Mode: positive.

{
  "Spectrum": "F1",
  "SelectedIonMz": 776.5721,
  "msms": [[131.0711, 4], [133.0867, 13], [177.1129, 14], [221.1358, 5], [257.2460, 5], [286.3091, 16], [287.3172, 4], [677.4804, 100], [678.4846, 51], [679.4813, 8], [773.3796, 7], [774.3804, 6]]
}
Tentatively CCCCCCCCCCCCOCCOCCOCCOCCOCCOCCOCCOCCOCCOCCOCCOCCOCCO or a related isomer (C38H78O14, [M+NH4]+). Likely class: Organooxygen compounds. This scan alone may not settle the call. Estimated probability 0.51. It comes off at 6.5 min.
Chance of each structure for C38H78O14 [M+NH4]+: 0.30 CCCCCCCCCCCCOCCOCCOCCOCCOCCOCCOCCOCCOCCOCCOCCOCCOCCO; 0.70 not listed
Assigned peaks: 677.4804 = C36H69O11+ (loss of C2H13NO3); 286.3091 = C18H40NO+; 257.2460 = C16H33O2+; 131.0711 = C6H11O3+

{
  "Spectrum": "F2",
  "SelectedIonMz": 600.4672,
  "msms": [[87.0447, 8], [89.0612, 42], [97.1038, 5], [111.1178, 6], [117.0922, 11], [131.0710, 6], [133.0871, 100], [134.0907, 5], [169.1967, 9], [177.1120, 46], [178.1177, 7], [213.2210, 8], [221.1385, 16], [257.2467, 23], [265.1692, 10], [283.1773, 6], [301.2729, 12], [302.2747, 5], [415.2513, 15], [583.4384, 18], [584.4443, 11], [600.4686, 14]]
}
Tentatively Polidocanol, CCCCCCCCCCCCOCCOCCOCCOCCOCCOCCOCCOCCOCCO or a related isomer (C30H62O10, [M+NH4]+). It comes off at 6.5 min.

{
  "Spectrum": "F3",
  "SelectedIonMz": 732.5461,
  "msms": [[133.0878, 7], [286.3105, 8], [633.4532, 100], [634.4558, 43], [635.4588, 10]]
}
Tentative composition C36H78NO13+. This scan alone may not settle the call. It comes off at 6.5 min.

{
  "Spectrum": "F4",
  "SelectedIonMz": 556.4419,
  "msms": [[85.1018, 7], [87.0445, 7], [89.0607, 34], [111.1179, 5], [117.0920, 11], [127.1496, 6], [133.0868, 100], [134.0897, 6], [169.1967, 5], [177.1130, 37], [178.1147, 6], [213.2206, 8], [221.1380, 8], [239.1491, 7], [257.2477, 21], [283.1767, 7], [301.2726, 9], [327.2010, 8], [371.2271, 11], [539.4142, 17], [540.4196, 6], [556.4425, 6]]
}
Tentatively Octaethylene glycol monododecyl ether, CCCCCCCCCCCCOCCOCCOCCOCCOCCOCCOCCOCCO or a related isomer (C28H58O9, [M+NH4]+). Estimated probability 0.55. It comes off at 6.6 min.
Chance of each structure for C28H58O9 [M+NH4]+: 0.55 Octaethylene glycol monododecyl ether, CCCCCCCCCCCCOCCOCCOCCOCCOCCOCCOCCOCCO; 0.45 not listed
Assigned peaks: 556.4425 = C28H62NO9+ (precursor); 539.4142 = C28H59O9+ (loss of NH3); 371.2271 = C16H35O9+; 327.2010 = C14H31O8+; 301.2726 = C18H37O3+; 283.1767 = C12H27O7+; 257.2477 = C16H33O2+; 239.1491 = C10H23O6+; 213.2206 = C14H29O+; 117.0920 = C6H13O2+; 111.1179 = C8H15+; 89.0607 = C4H9O2+; 87.0445 = C4H7O2+; 85.1018 = C6H13+

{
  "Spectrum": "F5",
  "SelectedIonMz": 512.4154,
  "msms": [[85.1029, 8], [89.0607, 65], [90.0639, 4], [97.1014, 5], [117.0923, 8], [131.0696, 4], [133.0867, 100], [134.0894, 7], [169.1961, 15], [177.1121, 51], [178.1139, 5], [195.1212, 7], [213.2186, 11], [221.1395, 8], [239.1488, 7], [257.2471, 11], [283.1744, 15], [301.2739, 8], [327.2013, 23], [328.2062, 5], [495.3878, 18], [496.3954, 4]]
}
Tentatively Dodecylheptaglycol, CCCCCCCCCCCCOCCOCCOCCOCCOCCOCCOCCO or a related isomer (C26H54O8, [M+NH4]+). Likely class: Organooxygen compounds. This scan alone may not settle the call. Estimated probability 0.50. It comes off at 6.6 min.
Chance of each structure for C26H54O8 [M+NH4]+: 0.39 Dodecylheptaglycol, CCCCCCCCCCCCOCCOCCOCCOCCOCCOCCOCCO; 0.61 not listed
Assigned peaks: 495.3878 = C26H55O8+ (loss of NH3); 327.2013 = C14H31O8+; 283.1744 = C12H27O7+; 257.2471 = C16H33O2+; 239.1488 = C10H23O6+; 169.1961 = C12H25+; 131.0696 = C6H11O3+; 97.1014 = C7H13+; 89.0607 = C4H9O2+

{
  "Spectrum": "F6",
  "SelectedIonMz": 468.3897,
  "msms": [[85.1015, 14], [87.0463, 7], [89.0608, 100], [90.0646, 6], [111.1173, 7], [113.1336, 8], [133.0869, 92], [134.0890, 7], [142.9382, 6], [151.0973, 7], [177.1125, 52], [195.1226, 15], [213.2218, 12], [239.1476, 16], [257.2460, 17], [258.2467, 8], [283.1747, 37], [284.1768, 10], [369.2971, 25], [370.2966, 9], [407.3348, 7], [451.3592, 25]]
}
Ion C24H54NO7+, likely [M+NH4]+ of C24H50O7; structure open. Likely class: Organooxygen compounds. Estimated probability 0.79. It comes off at 6.6 min.
Chance of each structure for C24H50O7 [M+NH4]+: 0.38 Hexaethylene glycol monododecyl ether, CCCCCCCCCCCCOCCOCCOCCOCCOCCOCCO; 0.05 CCCCCCCCCCC(C)OCCOCCOCCOCCOCCOCCO (in silico); 0.57 not listed
Assigned peaks: 407.3348 = C22H47O6+ (loss of C2H7NO); 370.2966 = C21H40NO4+ (loss of C3H14O3); 283.1747 = C12H27O7+; 257.2460 = C16H33O2+; 239.1476 = C10H23O6+; 213.2218 = C14H29O+; 195.1226 = C8H19O5+; 151.0973 = C6H15O4+; 113.1336 = C8H17+; 111.1173 = C8H15+; 85.1015 = C6H13+

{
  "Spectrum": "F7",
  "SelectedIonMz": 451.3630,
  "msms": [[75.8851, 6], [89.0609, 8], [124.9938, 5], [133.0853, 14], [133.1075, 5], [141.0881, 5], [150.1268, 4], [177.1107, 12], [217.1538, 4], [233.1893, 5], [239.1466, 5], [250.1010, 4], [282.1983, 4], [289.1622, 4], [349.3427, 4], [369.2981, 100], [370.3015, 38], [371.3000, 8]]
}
Tentative composition C24H51O7+. Another ion of the same compound would help confirm this. Estimated probability 0.75. It comes off at 6.6 min.
Assigned peaks: 369.2981 = C22H41O4+ (loss of C2H10O3); 233.1893 = C16H25O+

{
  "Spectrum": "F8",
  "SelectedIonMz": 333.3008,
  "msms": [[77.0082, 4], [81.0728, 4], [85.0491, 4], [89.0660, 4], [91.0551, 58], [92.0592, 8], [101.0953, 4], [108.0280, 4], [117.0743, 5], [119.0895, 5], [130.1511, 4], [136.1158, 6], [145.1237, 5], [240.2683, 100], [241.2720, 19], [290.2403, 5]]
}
Low-mass fragments fit 91.0551 C7H7+. Often a marker: 91.0551 (benzyl or tropylium); isomers are possible. Candidate ion formulas, none certain: C20H37N4+, score 0.08. It comes off at 6.7 min.

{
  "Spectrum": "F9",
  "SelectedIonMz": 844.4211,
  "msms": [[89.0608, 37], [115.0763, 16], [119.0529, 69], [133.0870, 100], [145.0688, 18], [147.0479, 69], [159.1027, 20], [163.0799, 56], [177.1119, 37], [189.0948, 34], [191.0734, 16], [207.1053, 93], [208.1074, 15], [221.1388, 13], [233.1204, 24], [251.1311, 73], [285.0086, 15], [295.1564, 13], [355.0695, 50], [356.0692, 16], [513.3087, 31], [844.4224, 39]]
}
Low-mass fragments fit 115.0763 C6H11O2+, 89.0608 C4H9O2+. Often a marker: 89.0608 (polyethylene glycol unit); isomers are possible. It comes off at 6.7 min.

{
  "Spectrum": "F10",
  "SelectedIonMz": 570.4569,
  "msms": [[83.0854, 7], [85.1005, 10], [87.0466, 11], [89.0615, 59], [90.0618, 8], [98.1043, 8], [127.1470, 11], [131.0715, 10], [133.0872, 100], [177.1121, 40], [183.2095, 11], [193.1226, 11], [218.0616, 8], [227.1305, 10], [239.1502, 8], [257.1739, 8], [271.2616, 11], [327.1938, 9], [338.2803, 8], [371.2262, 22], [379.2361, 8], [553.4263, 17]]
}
Tentative composition C29H64NO9+. This scan alone may not settle the call. It comes off at 6.8 min.

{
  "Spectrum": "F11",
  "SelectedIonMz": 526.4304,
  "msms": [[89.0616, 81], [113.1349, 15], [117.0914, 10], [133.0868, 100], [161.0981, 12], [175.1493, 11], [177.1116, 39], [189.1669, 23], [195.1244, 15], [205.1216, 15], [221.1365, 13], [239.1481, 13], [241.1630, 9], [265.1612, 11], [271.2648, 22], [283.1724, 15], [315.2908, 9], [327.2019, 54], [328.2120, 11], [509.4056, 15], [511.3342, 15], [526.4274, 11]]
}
Tentative composition C27H60NO8+. Likely class: Organooxygen compounds. Estimated probability 0.55. It comes off at 6.8 min.
Assigned peaks: 526.4274 = C27H60NO8+ (precursor); 509.4056 = C27H57O8+ (loss of NH3); 327.2019 = C14H31O8+; 271.2648 = C17H35O2+; 239.1481 = C10H23O6+; 205.1216 = C13H17O2+; 195.1244 = C11H17NO2+•; 175.1493 = C13H19+; 117.0914 = C6H13O2+

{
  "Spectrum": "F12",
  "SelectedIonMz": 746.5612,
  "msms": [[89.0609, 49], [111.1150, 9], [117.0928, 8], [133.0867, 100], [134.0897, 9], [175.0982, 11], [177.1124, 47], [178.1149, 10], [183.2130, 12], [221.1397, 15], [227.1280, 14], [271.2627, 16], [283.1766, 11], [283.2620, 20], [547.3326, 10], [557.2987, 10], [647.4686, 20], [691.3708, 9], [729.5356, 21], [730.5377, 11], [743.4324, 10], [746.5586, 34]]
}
Ion C37H80NO13+, likely [M+NH4]+ of C37H76O13; structure open. Likely class: Organooxygen compounds. Estimated probability 0.74. It comes off at 6.8 min.
Chance of each structure for C37H76O13 [M+NH4]+: 0.28 CCCCCCCCCCCCCOCCOCCOCCOCCOCCOCCOCCOCCOCCOCCOCCOCCO; 0.13 CC(C)CCCCCCCCCCOCCOCCOCCOCCOCCOCCOCCOCCOCCOCCOCCOCCO; 0.59 not listed
Assigned peaks: 746.5586 = C37H80NO13+ (precursor); 729.5356 = C37H77O13+ (loss of NH3); 547.3326 = C24H51O13+; 283.2620 = C18H35O2+; 283.1766 = C12H27O7+; 271.2627 = C17H35O2+; 227.1280 = C12H19O4+; 175.0982 = C11H13NO+•

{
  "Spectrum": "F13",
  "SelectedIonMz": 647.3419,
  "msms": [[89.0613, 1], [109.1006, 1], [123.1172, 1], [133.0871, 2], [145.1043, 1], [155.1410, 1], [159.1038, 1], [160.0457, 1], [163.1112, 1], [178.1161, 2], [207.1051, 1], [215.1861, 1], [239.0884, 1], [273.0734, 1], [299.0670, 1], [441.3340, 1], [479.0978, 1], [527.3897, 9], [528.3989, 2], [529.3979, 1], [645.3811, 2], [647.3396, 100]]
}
Low-mass fragments fit 123.1172 C9H15+, 109.1006 C8H13+. It comes off at 6.8 min.

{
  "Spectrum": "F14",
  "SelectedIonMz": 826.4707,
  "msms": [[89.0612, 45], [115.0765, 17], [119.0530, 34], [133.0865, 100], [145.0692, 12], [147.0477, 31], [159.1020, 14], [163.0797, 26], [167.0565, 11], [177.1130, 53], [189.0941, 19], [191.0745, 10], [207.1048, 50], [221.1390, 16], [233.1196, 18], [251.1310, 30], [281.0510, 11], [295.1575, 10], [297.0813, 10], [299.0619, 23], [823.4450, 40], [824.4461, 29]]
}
Low-mass fragments fit 159.1020 C8H15O3+. It comes off at 6.9 min.

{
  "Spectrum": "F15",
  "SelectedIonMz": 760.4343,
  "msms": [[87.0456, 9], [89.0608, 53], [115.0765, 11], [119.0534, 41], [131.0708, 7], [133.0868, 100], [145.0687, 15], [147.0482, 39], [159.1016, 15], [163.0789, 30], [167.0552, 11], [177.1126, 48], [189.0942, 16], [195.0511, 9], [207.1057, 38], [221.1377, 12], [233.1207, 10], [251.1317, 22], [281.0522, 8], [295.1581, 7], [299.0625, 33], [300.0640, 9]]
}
Low-mass fragments fit 131.0708 C6H11O3+, 89.0608 C4H9O2+. Often a marker: 89.0608 (polyethylene glycol unit); isomers are possible. It comes off at 6.9 min.

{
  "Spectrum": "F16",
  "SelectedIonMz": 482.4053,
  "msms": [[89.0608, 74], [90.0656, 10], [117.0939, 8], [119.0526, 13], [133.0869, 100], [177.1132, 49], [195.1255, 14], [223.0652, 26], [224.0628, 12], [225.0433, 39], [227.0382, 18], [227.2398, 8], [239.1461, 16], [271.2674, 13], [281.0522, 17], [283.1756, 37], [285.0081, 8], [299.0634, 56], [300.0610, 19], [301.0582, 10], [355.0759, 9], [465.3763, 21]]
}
Low-mass fragments fit 89.0608 C4H9O2+. Often a marker: 89.0608 (polyethylene glycol unit); isomers are possible. It comes off at 6.9 min.

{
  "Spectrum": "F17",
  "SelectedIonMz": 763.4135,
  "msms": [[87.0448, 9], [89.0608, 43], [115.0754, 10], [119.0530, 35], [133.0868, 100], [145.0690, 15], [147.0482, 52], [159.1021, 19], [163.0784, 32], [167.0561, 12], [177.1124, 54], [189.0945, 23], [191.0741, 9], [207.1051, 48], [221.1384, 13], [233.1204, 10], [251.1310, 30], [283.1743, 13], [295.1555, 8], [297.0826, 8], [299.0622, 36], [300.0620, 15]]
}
Low-mass fragments fit 159.1021 C8H15O3+, 89.0608 C4H9O2+, 87.0448 C4H7O2+. Often a marker: 89.0608 (polyethylene glycol unit); isomers are possible. It comes off at 6.9 min.

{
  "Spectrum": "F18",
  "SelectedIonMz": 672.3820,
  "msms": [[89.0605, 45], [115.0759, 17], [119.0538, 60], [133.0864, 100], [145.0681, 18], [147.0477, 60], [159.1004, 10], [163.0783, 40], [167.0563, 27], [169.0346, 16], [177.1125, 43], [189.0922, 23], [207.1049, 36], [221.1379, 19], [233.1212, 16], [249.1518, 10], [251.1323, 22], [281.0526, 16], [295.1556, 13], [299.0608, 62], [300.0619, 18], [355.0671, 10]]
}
Low-mass fragments fit 115.0759 C6H11O2+, 89.0605 C4H9O2+. Often a marker: 89.0605 (polyethylene glycol unit); isomers are possible. It comes off at 7.0 min.

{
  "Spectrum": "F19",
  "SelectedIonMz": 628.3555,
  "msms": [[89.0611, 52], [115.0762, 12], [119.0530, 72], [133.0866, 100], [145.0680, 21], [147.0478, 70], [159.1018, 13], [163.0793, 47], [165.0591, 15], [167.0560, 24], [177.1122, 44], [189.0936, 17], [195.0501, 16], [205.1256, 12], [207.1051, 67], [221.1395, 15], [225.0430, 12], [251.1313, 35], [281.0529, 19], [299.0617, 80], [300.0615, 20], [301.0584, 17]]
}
Low-mass fragments fit 115.0762 C6H11O2+. It comes off at 7.0 min.

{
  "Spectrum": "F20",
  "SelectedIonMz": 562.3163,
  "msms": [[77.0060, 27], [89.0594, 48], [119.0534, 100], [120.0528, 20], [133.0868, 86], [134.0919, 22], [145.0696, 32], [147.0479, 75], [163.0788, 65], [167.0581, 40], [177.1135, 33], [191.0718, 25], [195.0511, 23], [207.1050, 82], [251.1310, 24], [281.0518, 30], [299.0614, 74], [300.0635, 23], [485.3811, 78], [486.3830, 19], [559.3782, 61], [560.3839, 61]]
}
Low-mass fragments fit 89.0594 C4H9O2+. Often a marker: 89.0594 (polyethylene glycol unit); isomers are possible. It comes off at 7.1 min.

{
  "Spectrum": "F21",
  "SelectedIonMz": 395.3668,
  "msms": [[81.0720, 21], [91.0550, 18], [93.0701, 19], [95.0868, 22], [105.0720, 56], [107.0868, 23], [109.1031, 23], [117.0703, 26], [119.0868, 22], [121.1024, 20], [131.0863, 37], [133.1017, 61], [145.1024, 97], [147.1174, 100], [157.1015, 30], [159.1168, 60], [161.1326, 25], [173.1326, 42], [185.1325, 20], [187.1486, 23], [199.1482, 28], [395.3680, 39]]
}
Tentative composition C29H47+. Likely class: Steroids and steroid derivatives. Estimated probability 0.88. It comes off at 7.1 min.
Chance of each structure: 0.19 Ikshusterol, CCC(CCC(C)C1CCC2C3C(O)C=C4CC(O)CCC4(C)C3CCC12C)C(C)C as [M+H-2H2O]+; 0.04 Stigmast-4-ene-3,6-diol, CCC(CCC(C)C1CCC2C3CC(O)C4=CC(O)CCC4(C)C3CCC12C)C(C)C as [M+H-2H2O]+; 0.04 CCC(CCC(C)C1CCC2C3C=CC4=CC=CCC4(C)C3CCC12C)C(C)C as [M+H]+; 0.73 not listed
Assigned peaks: 395.3680 = C29H47+ (precursor); 199.1482 = C15H19+; 187.1486 = C14H19+; 185.1325 = C14H17+; 173.1326 = C13H17+; 161.1326 = C12H17+; 159.1168 = C12H15+; 157.1015 = C12H13+; 147.1174 = C11H15+; 131.0863 = C10H11+; 117.0703 = C9H9+; 93.0701 = C7H9+; 91.0550 = C7H7+

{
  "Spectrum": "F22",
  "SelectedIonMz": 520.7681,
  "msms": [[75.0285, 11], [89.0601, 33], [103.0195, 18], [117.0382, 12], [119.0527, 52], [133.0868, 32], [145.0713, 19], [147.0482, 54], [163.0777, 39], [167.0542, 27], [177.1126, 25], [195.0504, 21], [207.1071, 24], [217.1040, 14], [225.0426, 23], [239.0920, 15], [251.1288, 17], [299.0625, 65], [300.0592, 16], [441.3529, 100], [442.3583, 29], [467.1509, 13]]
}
Low-mass fragments fit 89.0601 C4H9O2+. Often a marker: 89.0601 (polyethylene glycol unit); isomers are possible. It comes off at 7.1 min.

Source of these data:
Source: Homo sapiens
MS platform: maXis
Study design: Skin swab metabolomics from transplant recipients on immunosuppressant therapy. Swabs were taken from face, hand and axilla at two visits (clinic ). The design supports comparing body sites within the same subjects.
Sample metadata: side: Left; treatment: immunosuppressant therapy after organ transplant; clinical group: transplant recipients, chronic illness; material: hand skin swab; method: reverse phase C18, ESI positive, maXis Impact HD; extract: methanol 100%; time: lab visit
Dataset: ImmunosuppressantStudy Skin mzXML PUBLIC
